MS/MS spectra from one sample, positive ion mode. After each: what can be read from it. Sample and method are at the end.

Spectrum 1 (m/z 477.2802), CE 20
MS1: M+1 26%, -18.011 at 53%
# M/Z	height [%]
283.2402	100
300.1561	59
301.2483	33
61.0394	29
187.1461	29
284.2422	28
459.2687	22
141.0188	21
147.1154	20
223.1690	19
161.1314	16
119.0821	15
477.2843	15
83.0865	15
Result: Fragments: 283.2402 C21H31+, 187.1461 C14H19+. Best ion formula, uncertain: C27H41O7+. Retention time: 10.4 min.

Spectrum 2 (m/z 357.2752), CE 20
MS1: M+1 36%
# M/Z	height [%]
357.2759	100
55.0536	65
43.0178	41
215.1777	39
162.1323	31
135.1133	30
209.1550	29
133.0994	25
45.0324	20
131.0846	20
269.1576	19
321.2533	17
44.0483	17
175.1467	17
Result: Best ion formula, uncertain: C24H37O2+. Retention time: 10.4 min.

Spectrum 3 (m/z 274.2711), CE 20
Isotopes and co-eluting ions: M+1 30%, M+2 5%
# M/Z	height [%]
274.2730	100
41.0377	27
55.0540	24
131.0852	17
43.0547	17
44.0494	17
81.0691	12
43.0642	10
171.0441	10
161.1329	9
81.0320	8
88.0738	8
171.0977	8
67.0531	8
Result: Ion formula C16H36NO2+; adduct and structure open. A better scan would help confirm this. Retention time: 10.4 min.

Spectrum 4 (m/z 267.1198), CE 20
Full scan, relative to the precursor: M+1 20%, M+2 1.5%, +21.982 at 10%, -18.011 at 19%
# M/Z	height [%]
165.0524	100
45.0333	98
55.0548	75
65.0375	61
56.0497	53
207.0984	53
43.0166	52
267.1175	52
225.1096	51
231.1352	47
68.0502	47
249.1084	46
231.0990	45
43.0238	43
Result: Neutral losses: 2 H2O to 231.0990, C2H2O to 225.1096. Fragments with one fitting formula: 45.0333 C2H5O+. Retention time: 10.4 min.

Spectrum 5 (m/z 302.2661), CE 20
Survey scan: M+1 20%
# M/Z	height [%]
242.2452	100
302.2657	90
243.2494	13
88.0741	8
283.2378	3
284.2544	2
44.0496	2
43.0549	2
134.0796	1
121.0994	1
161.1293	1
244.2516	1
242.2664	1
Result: [M+H]+ of C17H35NO3; a weak lead is 3-[dodecyl(2-hydroxyethyl)amino]propanoic acid, CCCCCCCCCCCCN(CCO)CCC(=O)O or something close to it. Retention time: 10.4 min.
Ranked candidates for C17H35NO3 [M+H]+: 3-[dodecyl(2-hydroxyethyl)amino]propanoic acid, CCCCCCCCCCCCN(CCO)CCC(=O)O 63% | other 37%

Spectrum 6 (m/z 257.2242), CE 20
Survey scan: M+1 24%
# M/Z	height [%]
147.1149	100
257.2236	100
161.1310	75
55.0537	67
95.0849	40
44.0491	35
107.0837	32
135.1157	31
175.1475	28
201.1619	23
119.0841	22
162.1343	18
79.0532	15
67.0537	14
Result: Best ion formula, uncertain: C19H29+. Retention time: 10.4 min.

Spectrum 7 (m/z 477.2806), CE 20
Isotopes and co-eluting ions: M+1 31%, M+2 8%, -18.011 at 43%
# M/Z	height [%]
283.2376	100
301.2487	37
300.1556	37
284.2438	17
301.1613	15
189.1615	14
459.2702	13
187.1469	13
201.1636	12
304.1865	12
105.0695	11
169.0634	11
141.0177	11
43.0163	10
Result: Best ion formula, uncertain: C27H41O7+. Much of the strong signal is not assigned to this ion. Retention time: 10.4 min.

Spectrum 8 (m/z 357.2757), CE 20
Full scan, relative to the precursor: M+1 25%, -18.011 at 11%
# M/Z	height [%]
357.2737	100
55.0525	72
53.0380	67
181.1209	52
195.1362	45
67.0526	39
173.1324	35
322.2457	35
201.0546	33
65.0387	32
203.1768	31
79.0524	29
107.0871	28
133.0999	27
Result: Fragments with one fitting formula: 133.0999 C10H13+, 53.0380 C4H5+. Retention time: 10.4 min.

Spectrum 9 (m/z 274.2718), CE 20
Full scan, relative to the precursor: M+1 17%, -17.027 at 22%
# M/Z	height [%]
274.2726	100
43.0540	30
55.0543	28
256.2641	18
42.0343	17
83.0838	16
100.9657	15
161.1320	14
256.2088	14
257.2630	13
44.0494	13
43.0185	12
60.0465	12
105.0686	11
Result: Best ion formula, uncertain: C16H36NO2+. Retention time: 10.4 min.

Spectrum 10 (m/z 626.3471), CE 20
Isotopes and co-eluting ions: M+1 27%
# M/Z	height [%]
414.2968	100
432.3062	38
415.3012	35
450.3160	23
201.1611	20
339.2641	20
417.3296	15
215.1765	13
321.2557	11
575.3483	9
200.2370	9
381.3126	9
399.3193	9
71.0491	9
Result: Assigned ions: 414.2968 C26H40NO3+, 381.3126 C27H41O+, 321.2557 C24H33+, 71.0491 C4H7O+. C32H52NO11+; most likely C32H51NO11 as [M+H]+. No structure assigned. Likely class: Steroids and steroid derivatives. Retention time: 10.4 min.
Ranked candidates for C32H51NO11 [M+H]+: Glycochenodeoxycholic acid 3-glucuronide, CC(CCC(=O)NCC(=O)O)C1CCC2C3C(O)CC4CC(OC5OC(C(=O)O)C(O)C(O)C5O)CCC4(C)C3CCC12C 29% | CC(CCC(=O)NCC(=O)O)C1CCC2C3CCC4CC(OC5OC(C(=O)O)C(O)C(O)C5O)CCC4(C)C3CC(O)C12C (in silico) 6% | other 65%

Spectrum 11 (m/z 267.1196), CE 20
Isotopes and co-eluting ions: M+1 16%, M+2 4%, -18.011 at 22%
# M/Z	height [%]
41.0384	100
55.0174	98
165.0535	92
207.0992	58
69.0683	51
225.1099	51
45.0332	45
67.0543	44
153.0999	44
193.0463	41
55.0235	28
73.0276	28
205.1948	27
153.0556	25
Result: Best ion formula, uncertain: C14H19O5+. Retention time: 10.4 min.

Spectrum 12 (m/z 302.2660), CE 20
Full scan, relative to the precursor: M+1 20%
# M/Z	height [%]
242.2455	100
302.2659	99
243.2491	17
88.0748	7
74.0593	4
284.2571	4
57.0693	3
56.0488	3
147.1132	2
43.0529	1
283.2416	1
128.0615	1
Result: [M+H]+ of C17H35NO3; a weak lead is 3-[dodecyl(2-hydroxyethyl)amino]propanoic acid, CCCCCCCCCCCCN(CCO)CCC(=O)O or something close to it. Retention time: 10.4 min.
Ranked candidates for C17H35NO3 [M+H]+: 3-[dodecyl(2-hydroxyethyl)amino]propanoic acid, CCCCCCCCCCCCN(CCO)CCC(=O)O 64% | other 36%

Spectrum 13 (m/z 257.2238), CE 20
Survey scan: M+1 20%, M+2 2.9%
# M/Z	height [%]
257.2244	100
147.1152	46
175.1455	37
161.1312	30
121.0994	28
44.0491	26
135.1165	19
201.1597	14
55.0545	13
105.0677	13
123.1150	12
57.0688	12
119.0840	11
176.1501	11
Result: Ion formula C19H29+; adduct and structure open. A better scan would help confirm this. Retention time: 10.4 min.

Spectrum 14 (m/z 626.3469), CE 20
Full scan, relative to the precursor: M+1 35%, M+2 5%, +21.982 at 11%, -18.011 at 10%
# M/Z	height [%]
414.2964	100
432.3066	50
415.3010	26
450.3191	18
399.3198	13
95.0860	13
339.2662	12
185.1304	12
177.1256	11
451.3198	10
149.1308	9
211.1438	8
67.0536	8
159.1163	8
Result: Fragments: 450.3191 C26H44NO5+, 432.3066 C26H42NO4+, 414.2964 C26H40NO3+. C32H52NO11+; most likely C32H51NO11 as [M+H]+. No structure assigned. Likely class: Steroids and steroid derivatives. Retention time: 10.4 min.
Ranked candidates for C32H51NO11 [M+H]+: Glycochenodeoxycholic acid 3-glucuronide, CC(CCC(=O)NCC(=O)O)C1CCC2C3C(O)CC4CC(OC5OC(C(=O)O)C(O)C(O)C5O)CCC4(C)C3CCC12C 14% | CC(CCC(=O)NCC(=O)O)C1CCC2C3CCC4CC(OC5OC(C(=O)O)C(O)C(O)C5O)CCC4(C)C3CC(O)C12C (in silico) 8% | other 78%

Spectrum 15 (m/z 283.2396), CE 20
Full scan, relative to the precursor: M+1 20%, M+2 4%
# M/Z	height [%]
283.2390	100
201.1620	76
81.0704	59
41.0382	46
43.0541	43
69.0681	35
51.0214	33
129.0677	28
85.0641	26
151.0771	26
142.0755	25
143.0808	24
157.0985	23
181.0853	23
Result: Best ion formula, uncertain: C21H31+. This ion alone may not settle the call. Much of the strong signal is not assigned to this ion. Retention time: 10.4 min.

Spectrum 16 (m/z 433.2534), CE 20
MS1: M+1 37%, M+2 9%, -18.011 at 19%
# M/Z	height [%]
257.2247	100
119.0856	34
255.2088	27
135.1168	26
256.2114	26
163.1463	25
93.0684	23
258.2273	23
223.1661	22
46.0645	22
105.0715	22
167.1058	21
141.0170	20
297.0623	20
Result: Best ion formula, uncertain: C25H37O6+. A better scan would help confirm this. Retention time: 10.4 min.

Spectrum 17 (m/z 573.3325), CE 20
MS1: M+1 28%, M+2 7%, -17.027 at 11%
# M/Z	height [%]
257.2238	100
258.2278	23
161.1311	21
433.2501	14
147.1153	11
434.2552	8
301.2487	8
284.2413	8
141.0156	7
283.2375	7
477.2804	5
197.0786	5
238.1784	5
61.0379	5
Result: Fragments with one fitting formula: 161.1311 C12H17+, 147.1153 C11H15+. Retention time: 10.4 min.

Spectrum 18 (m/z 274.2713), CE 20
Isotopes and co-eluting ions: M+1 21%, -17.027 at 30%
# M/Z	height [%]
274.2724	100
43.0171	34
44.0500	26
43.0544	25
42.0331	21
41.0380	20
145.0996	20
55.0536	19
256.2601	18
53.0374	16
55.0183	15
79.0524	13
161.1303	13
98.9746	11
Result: Best ion formula, uncertain: C16H36NO2+. Retention time: 10.4 min.

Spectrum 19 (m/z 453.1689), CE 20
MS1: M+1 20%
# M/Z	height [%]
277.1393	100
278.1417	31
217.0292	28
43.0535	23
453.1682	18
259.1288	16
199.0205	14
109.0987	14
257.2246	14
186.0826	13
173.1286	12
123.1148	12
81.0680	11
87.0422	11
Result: Best ion formula, uncertain: C20H30NaO10+. Retention time: 10.4 min.

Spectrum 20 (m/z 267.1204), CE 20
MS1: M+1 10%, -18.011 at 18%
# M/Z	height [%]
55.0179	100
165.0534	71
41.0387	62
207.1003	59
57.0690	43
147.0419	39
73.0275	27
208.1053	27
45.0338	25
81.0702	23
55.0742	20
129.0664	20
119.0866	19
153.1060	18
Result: Best ion formula, uncertain: C14H19O5+. Retention time: 10.4 min.
Ranked candidates: 2-[4-[(E)-oct-1-enyl]-2,5-dioxofuran-3-yl]acetic acid, CCCCCCC=CC1=C(CC(=O)O)C(=O)OC1=O as [M+H]+ 13% | Pyrenocine l, CCCC(Cc1oc(=O)cc(OC)c1CO)OC(C)=O as [M+H-H2O]+ 3% | other 84%

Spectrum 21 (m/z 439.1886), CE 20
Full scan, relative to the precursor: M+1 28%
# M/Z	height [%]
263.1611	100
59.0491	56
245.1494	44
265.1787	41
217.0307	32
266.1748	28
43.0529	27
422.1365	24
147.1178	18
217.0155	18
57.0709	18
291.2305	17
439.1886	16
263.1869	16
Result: Fragments with one fitting formula: 59.0491 C3H7O+. Retention time: 10.4 min.

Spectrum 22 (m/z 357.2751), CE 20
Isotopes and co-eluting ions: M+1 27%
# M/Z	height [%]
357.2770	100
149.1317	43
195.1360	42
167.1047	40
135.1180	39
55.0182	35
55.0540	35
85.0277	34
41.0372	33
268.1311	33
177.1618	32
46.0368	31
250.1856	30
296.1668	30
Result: Assigned ions: 195.1360 C12H19O2+, 167.1047 C10H15O2+, 149.1317 C11H17+. Best ion formula, uncertain: C24H37O2+. Retention time: 10.4 min.

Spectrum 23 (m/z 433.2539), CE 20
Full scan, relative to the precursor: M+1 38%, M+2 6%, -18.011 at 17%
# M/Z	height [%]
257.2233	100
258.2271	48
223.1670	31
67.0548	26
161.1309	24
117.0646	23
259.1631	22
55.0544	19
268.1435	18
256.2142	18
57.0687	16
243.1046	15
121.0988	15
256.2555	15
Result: Neutral losses: C6H8O6 to 257.2233. Fragments with one fitting formula: 161.1309 C12H17+, 117.0646 C4H9N2O2+. Retention time: 10.4 min.

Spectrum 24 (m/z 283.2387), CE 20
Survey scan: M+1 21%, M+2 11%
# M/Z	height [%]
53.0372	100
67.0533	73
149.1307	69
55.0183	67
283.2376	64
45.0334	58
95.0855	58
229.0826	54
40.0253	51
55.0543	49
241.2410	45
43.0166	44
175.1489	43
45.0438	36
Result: Fragments with one fitting formula: 67.0533 C5H7+, 55.0543 C4H7+, 45.0334 C2H5O+. Retention time: 10.4 min.

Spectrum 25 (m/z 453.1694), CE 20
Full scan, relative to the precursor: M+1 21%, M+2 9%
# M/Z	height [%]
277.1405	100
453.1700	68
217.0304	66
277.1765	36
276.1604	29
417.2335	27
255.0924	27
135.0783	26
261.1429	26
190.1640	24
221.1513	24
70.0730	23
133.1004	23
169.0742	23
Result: Best ion formula, uncertain: C20H30NaO10+. A better scan would help confirm this. Retention time: 10.5 min.

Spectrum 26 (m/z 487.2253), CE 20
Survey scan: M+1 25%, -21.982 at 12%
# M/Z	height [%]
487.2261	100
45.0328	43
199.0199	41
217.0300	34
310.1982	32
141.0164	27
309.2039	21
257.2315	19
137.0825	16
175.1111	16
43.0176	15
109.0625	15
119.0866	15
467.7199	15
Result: Best ion formula, uncertain: C25H36NaO8+. Retention time: 10.5 min.

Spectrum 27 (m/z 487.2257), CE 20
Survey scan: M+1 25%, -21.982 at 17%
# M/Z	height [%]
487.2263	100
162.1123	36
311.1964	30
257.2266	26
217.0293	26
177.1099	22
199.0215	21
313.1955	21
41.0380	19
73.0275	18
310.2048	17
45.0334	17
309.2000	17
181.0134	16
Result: Best ion formula, uncertain: C25H36NaO8+. Retention time: 10.5 min.

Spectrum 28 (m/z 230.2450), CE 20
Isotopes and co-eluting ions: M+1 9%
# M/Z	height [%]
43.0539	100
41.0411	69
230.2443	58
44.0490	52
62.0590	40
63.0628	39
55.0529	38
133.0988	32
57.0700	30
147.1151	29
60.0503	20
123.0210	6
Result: Unknown. Retention time: 10.5 min.

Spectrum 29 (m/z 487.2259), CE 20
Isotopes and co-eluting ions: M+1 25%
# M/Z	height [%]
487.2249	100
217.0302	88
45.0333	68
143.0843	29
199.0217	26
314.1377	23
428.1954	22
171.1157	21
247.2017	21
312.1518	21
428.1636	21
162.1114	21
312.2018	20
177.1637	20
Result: Peaks explained: 247.2017 C15H28NaO+, 217.0302 C6H10NaO7+, 199.0217 C8H7O6+, 171.1157 C13H15+, 143.0843 C11H11+, 45.0333 C2H5O+. Best ion formula, uncertain: C25H36NaO8+. Retention time: 10.5 min.

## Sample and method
Source: Homo sapiens
Mass spectrometer: Bruker TIMS tof MS
This injection: material: urine; extract: FASP residue (concentrate); chromatography: Reversed phase; Bruker Intensity Solo 1.8 C18-2 (2.1 × 100 mm 1.8 μm 90 Å)
Study: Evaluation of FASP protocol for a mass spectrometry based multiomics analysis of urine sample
